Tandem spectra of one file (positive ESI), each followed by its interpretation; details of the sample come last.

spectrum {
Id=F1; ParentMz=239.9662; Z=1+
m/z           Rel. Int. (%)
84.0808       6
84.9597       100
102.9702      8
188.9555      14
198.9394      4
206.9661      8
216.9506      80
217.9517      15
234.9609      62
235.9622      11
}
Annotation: Likely inorganic or metal-containing ion. Confidence 0.80. Eluted at 0.2 min.

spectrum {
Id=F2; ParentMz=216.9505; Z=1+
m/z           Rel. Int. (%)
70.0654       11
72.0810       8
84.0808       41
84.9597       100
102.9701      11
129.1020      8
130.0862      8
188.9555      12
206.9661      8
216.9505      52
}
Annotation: Losses from the precursor: CO to 188.9555. Eluted at 0.2 min.

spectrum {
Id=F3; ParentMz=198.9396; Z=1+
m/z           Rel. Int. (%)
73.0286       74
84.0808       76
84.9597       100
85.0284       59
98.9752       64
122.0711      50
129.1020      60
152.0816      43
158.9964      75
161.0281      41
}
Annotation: Unknown. Eluted at 0.2 min.

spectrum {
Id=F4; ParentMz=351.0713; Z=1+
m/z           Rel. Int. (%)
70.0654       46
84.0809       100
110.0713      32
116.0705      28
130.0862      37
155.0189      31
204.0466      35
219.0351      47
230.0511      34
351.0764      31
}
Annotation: Fragments with one fitting formula: 116.0705 C5H10NO2+, 84.0809 C5H10N+, 70.0654 C4H8N+. Eluted at 0.3 min.

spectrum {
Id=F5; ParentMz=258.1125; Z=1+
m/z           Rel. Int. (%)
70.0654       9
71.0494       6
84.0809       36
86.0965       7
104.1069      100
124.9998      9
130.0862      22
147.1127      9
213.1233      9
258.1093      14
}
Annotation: Candidate ion formulas, none certain: C15H16NO3+ (score 0.85, explains 71%). If right, neutral C15H15NO3, [M+H]+. Assuming C15H16NO3+: peaks explained: 84.0809 C5H10N+, 71.0494 C4H7O+, 70.0654 C4H8N+. Eluted at 0.3 min.

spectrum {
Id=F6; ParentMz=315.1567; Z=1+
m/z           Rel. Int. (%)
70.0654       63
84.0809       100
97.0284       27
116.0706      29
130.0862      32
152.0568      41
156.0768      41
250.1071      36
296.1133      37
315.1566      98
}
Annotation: Fragments with one fitting formula: 116.0706 C5H10NO2+, 84.0809 C5H10N+, 70.0654 C4H8N+. Eluted at 0.3 min.

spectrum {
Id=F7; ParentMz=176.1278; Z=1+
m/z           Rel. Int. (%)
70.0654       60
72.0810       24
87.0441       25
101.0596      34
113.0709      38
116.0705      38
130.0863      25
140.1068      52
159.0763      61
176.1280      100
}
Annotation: C8H18NO3+; most likely C8H17NO3 as [M+H]+. No structure assigned. Confidence 0.98. Eluted at 0.3 min.
Structure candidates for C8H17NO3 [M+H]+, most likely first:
  5-(2-hydroxypropylamino)pentanoic acid, CC(O)CNCCCCC(=O)O 0.24
  5-(3-hydroxypropylamino)pentanoic acid, O=C(O)CCCCNCCCO 0.04
  none of these 0.72
Peak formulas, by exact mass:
  70.0654 C4H8N+
  72.0810 C4H10N+
  87.0441 C4H7O2+
  101.0596 C5H9O2+
  116.0705 C5H10NO2+
  140.1068 C8H14NO+
  176.1280 precursor

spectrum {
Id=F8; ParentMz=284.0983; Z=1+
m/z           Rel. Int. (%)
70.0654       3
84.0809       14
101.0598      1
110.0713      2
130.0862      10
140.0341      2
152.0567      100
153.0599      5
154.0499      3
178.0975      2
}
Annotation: Tentatively Guanosine, Nc1nc2c(ncn2C2OC(CO)C(O)C2O)c(=O)[nH]1 (C10H13N5O5, [M+H]+). Likely class: Purine nucleosides. Confidence 0.64. Eluted at 0.3 min.
Structure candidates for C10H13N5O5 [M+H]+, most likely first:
  Guanosine, Nc1nc2c(ncn2C2OC(CO)C(O)C2O)c(=O)[nH]1 0.64
  none of these 0.36
Peak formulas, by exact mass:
  84.0809 C5H10N+
  152.0567 C5H6N5O+

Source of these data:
Organism or sample type: Mus musculus
Mass spectrometer: Q Exactive
Run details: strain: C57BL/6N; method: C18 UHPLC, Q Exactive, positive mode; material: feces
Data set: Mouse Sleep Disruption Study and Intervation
